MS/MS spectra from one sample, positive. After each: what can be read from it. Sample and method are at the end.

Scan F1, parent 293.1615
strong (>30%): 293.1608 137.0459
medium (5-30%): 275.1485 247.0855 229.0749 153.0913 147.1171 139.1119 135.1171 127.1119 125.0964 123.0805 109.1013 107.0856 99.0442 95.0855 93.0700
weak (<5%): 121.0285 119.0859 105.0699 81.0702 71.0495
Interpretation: Tentative formulas, best first: C14H21N4O3+, score 0.58. The first would be C14H20N4O3 as [M+H]+. Assuming C14H21N4O3+: main product ions: 153.0913 C9H13O2+, 147.1171 C11H15+, 139.1119 C9H15O+, 137.0459 C5H5N4O+, 135.1171 C10H15+, 127.1119 C8H15O+, 125.0964 C8H13O+, 123.0805 C8H11O+, 121.0285 C7H5O2+, 119.0859 C9H11+, 109.1013 C8H13+, 107.0856 C8H11+, 105.0699 C8H9+, 99.0442 C5H7O2+, 95.0855 C7H11+, 93.0700 C7H9+, 81.0702 C6H9+, 71.0495 C4H7O+. Elutes at 176 s.

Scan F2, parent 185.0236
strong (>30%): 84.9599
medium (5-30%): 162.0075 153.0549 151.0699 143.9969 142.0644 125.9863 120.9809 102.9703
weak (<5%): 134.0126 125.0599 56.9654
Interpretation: Probably not a sample metabolite as such: calcium adduct ion, CaC5H9N2O3+. Elutes at 185 s.

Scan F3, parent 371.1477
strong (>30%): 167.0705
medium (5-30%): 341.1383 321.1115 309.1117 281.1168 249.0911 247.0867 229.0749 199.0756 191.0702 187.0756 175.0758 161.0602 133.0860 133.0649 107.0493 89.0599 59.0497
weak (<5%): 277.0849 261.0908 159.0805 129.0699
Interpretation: Tentative composition C21H23O6+. Elutes at 181 s.
Chance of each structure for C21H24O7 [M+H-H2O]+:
- Simulanol, COc1cc(C2Oc3c(OC)cc(C=CCO)cc3C2CO)cc(OC)c1O 0.20
- other 0.80
Fragment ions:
- 59.0497 = C3H7O+
- 107.0493 = C7H7O+
- 129.0699 = C10H9+
- 133.0649 = C9H9O+
- 159.0805 = C11H11O+
- 161.0602 = C10H9O2+
- 167.0705 = C9H11O3+
- 175.0758 = C11H11O2+
- 187.0756 = C12H11O2+
- 191.0702 = C11H11O3+
- 199.0756 = C13H11O2+
- 249.0911 = C17H13O2+
- 261.0908 = C18H13O2+
- 277.0849 = C18H13O3+
- 281.1168 = C18H17O3+
- 309.1117 = C19H17O4+
- 321.1115 = C20H17O4+
- 341.1383 = C20H21O5+

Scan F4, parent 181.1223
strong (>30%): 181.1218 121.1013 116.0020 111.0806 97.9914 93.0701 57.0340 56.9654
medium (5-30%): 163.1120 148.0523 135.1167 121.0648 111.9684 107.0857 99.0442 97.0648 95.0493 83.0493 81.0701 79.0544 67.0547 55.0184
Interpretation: Composition C11H17O2+; not identified further. Possibly formed in the source. Elutes at 181 s.
Fragment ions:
- 55.0184 = C3H3O+
- 57.0340 = C3H5O+
- 67.0547 = C5H7+
- 79.0544 = C6H7+
- 81.0701 = C6H9+
- 83.0493 = C5H7O+
- 93.0701 = C7H9+
- 95.0493 = C6H7O+
- 97.0648 = C6H9O+
- 99.0442 = C5H7O2+
- 107.0857 = C8H11+
- 111.0806 = C7H11O+
- 121.0648 = C8H9O+
- 121.1013 = C9H13+
- 135.1167 = C10H15+
- 163.1120 = C11H15O+
- 181.1218 = C11H17O2+ precursor

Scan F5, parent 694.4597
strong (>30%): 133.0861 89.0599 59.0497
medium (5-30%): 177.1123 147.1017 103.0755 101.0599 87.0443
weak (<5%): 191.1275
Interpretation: Ion C31H68NO15+, likely [M+NH4]+ of C31H64O15; structure open. Elutes at 179 s.
Fragment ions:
- 59.0497 = C3H7O+
- 87.0443 = C4H7O2+
- 89.0599 = C4H9O2+
- 101.0599 = C5H9O2+
- 103.0755 = C5H11O2+
- 133.0861 = C6H13O3+
- 147.1017 = C7H15O3+
- 177.1123 = C8H17O4+
- 191.1275 = C9H19O4+

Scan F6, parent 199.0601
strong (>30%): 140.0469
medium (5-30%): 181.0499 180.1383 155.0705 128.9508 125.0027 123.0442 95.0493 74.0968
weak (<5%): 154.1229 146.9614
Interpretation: Ion C9H11O5+, likely [M+H]+ of C9H10O5; structure open. A better scan would help confirm this. Elutes at 173 s.
Chance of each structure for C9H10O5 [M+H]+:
- Syringic acid, COc1cc(C(=O)O)cc(OC)c1O 0.30
- 3-Hydroxy-4,5-dimethoxybenzoic acid, COc1cc(C(=O)O)cc(O)c1OC 0.21
- other 0.49
Fragment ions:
- 95.0493 = C6H7O+
- 123.0442 = C7H7O2+
- 140.0469 = C7H8O3+•
- 155.0705 = C8H11O3+
- 181.0499 = C9H9O4+

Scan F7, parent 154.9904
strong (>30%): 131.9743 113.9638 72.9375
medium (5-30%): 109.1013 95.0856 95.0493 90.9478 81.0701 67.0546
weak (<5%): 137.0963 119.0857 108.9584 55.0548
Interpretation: Likely inorganic or metal-containing ion. Elutes at 179 s.

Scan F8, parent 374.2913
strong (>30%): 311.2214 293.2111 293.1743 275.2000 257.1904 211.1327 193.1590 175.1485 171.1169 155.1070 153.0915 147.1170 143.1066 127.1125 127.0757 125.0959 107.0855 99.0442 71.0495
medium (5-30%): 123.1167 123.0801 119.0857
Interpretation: Tentative composition C20H40NO5+. This spectrum alone may not be enough to confirm it. Elutes at 176 s.
Fragment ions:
- 71.0495 = C4H7O+
- 99.0442 = C5H7O2+
- 107.0855 = C8H11+
- 119.0857 = C9H11+
- 123.0801 = C8H11O+
- 123.1167 = C9H15+
- 125.0959 = C8H13O+
- 127.0757 = C7H11O2+
- 127.1125 = C8H15O+
- 143.1066 = C8H15O2+
- 147.1170 = C11H15+
- 153.0915 = C9H13O2+
- 155.1070 = C9H15O2+
- 171.1169 = C13H15+
- 175.1485 = C13H19+
- 193.1590 = C13H21O+
- 257.1904 = C18H25O+
- 275.2000 = C18H27O2+
- 293.2111 = C18H29O3+
- 311.2214 = C18H31O4+

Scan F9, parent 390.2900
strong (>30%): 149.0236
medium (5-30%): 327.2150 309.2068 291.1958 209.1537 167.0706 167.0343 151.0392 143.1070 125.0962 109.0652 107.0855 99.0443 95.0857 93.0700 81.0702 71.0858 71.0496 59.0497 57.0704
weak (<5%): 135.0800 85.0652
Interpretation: By mass alone: 143.1070 C8H15O2+, 109.0652 C7H9O+, 107.0855 C8H11+, 99.0443 C5H7O2+, 95.0857 C7H11+, 93.0700 C7H9+, 81.0702 C6H9+, 71.0858 C5H11+, 71.0496 C4H7O+, 59.0497 C3H7O+, 57.0704 C4H9+. Elutes at 178 s.

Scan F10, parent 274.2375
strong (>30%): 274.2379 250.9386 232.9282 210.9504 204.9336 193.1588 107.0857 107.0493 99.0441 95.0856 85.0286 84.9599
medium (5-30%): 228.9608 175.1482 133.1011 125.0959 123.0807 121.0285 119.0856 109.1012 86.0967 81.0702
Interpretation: Tentative composition C15H32NO3+. Another ion of the same compound would help confirm this. Elutes at 177 s.
Fragment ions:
- 81.0702 = C6H9+
- 85.0286 = C4H5O2+
- 86.0967 = C5H12N+
- 95.0856 = C7H11+
- 99.0441 = C5H7O2+
- 107.0493 = C7H7O+
- 107.0857 = C8H11+
- 109.1012 = C8H13+
- 119.0856 = C9H11+
- 123.0807 = C8H11O+
- 125.0959 = C8H13O+
- 133.1011 = C10H13+
- 175.1482 = C13H19+
- 193.1588 = C13H21O+
- 274.2379 = C15H32NO3+ precursor

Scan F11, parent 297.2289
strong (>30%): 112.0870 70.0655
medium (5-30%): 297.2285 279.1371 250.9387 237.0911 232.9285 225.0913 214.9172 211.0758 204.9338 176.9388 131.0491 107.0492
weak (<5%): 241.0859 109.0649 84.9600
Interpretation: By mass alone: 112.0870 C5H10N3+, 70.0655 C4H8N+. Often a marker: 70.0655 (proline immonium); isomers are possible. Elutes at 183 s.

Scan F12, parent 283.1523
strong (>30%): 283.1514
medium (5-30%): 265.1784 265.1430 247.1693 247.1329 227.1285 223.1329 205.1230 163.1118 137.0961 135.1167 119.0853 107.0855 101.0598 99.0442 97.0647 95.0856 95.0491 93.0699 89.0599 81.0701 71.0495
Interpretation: Neutral losses: H2O to 265.1430. By mass alone: 135.1167 C10H15+, 119.0853 C9H11+, 107.0855 C8H11+, 95.0856 C7H11+, 93.0699 C7H9+, 89.0599 C4H9O2+, 81.0701 C6H9+, 71.0495 C4H7O+. Often a marker: 89.0599 (polyethylene glycol unit); isomers are possible. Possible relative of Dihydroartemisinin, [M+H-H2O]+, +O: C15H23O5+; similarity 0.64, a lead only. Elutes at 180 s.

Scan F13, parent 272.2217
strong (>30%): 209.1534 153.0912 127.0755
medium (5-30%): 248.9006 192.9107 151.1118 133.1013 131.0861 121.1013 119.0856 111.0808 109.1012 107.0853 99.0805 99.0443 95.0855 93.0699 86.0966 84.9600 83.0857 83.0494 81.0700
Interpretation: Ion C15H30NO3+, likely [M+NH4]+ of C15H26O3; structure open. Elutes at 179 s.
Fragment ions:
- 81.0700 = C6H9+
- 83.0494 = C5H7O+
- 83.0857 = C6H11+
- 93.0699 = C7H9+
- 95.0855 = C7H11+
- 99.0443 = C5H7O2+
- 99.0805 = C6H11O+
- 107.0853 = C8H11+
- 109.1012 = C8H13+
- 111.0808 = C7H11O+
- 119.0856 = C9H11+
- 121.1013 = C9H13+
- 127.0755 = C7H11O2+
- 131.0861 = C10H11+
- 133.1013 = C10H13+
- 209.1534 = C13H21O2+

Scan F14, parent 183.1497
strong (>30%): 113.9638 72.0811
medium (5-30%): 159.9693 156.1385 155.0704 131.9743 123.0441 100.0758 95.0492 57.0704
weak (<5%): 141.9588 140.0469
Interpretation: Tentative composition C10H19N2O+. Elutes at 175 s.
Fragment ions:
- 57.0704 = C4H9+
- 72.0811 = C4H10N+
- 95.0492 = C6H7O+
- 100.0758 = C5H10NO+
- 156.1385 = C9H18NO+

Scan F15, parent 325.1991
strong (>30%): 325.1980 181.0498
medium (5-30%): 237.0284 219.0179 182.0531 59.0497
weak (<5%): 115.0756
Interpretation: Tentative composition C18H29O5+. Another ion of the same compound would help confirm this. Elutes at 171 s.
Fragment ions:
- 59.0497 = C3H7O+
- 115.0756 = C6H11O2+
- 181.0498 = C9H9O4+
- 325.1980 = C18H29O5+ precursor

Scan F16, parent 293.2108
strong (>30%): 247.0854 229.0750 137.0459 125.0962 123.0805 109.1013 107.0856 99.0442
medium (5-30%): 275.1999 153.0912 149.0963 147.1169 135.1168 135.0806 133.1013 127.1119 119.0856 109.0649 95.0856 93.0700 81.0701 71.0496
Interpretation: Ion C18H29O3+, likely [M+H]+ of C18H28O3; structure open. Elutes at 178 s.
Fragment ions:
- 71.0496 = C4H7O+
- 81.0701 = C6H9+
- 93.0700 = C7H9+
- 95.0856 = C7H11+
- 99.0442 = C5H7O2+
- 107.0856 = C8H11+
- 109.0649 = C7H9O+
- 109.1013 = C8H13+
- 119.0856 = C9H11+
- 123.0805 = C8H11O+
- 125.0962 = C8H13O+
- 127.1119 = C8H15O+
- 133.1013 = C10H13+
- 135.0806 = C9H11O+
- 135.1168 = C10H15+
- 147.1169 = C11H15+
- 149.0963 = C10H13O+
- 153.0912 = C9H13O2+
- 275.1999 = C18H27O2+

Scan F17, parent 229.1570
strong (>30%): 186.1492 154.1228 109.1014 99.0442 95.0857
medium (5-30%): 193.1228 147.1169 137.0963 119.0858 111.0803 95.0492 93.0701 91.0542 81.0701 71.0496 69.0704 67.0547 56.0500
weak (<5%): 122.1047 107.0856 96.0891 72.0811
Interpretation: Tentative composition C14H22NaO+. Another ion of the same compound would help confirm this. Some main peaks are unassigned, so the spectrum may be mixed. Elutes at 172 s.

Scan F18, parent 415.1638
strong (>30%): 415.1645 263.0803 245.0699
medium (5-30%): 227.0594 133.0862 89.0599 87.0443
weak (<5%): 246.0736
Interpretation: By mass alone: 133.0862 C6H13O3+, 89.0599 C4H9O2+, 87.0443 C4H7O2+. Tentative formulas, best first: C17H27N4O6S+, score 0.10. Elutes at 167 s.

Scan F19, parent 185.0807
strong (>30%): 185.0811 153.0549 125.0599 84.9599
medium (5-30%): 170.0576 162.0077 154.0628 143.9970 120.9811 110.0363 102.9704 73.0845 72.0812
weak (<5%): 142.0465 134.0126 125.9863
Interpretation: Ion C9H13O4+, likely [M+H]+ of C9H12O4; structure open. Elutes at 173 s.

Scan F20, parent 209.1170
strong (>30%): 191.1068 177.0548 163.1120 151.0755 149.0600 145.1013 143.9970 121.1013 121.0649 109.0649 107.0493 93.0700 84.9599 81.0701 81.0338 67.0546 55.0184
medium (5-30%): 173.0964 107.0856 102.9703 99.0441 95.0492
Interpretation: Composition C12H17O3+; not identified further. Elutes at 171 s.
Fragment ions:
- 55.0184 = C3H3O+
- 67.0546 = C5H7+
- 81.0338 = C5H5O+
- 81.0701 = C6H9+
- 93.0700 = C7H9+
- 95.0492 = C6H7O+
- 99.0441 = C5H7O2+
- 107.0493 = C7H7O+
- 107.0856 = C8H11+
- 109.0649 = C7H9O+
- 121.0649 = C8H9O+
- 121.1013 = C9H13+
- 145.1013 = C11H13+
- 149.0600 = C9H9O2+
- 151.0755 = C9H11O2+
- 163.1120 = C11H15O+
- 173.0964 = C12H13O+
- 191.1068 = C12H15O2+

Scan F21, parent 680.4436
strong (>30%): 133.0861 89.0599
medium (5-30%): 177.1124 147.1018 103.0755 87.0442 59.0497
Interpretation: Ion C30H66NO15+, likely [M+NH4]+ of C30H62O15; structure open. Likely class: Organooxygen compounds. Elutes at 169 s.
Chance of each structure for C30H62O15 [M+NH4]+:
- CCOCCOCCOCCOCCOCCOCCOCCOCCOCCOCCOCCOCCOCCOCCO 0.43
- OCCOCCOCCOCCOCCOCCOCCCCOCCOCCOCCOCCOCCOCCOCCO 0.17
- other 0.40
Fragment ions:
- 59.0497 = C3H7O+
- 87.0442 = C4H7O2+
- 89.0599 = C4H9O2+
- 103.0755 = C5H11O2+
- 133.0861 = C6H13O3+
- 147.1018 = C7H15O3+
- 177.1124 = C8H17O4+

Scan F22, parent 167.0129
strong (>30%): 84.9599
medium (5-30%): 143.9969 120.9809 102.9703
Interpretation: Likely inorganic or metal-containing ion. Elutes at 187 s.

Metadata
Organism: Homo sapiens
MS platform: Q Exactive
Preparation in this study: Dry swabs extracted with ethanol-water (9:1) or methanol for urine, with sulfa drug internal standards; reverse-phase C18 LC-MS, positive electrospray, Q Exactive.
Extract: ethanol-water (9:1)
Material: vagina
Method: C18 positive ESI, Q Exactive
Clinical group: healthy
Dataset: Amerindians UrbanizationGradient
MassIVE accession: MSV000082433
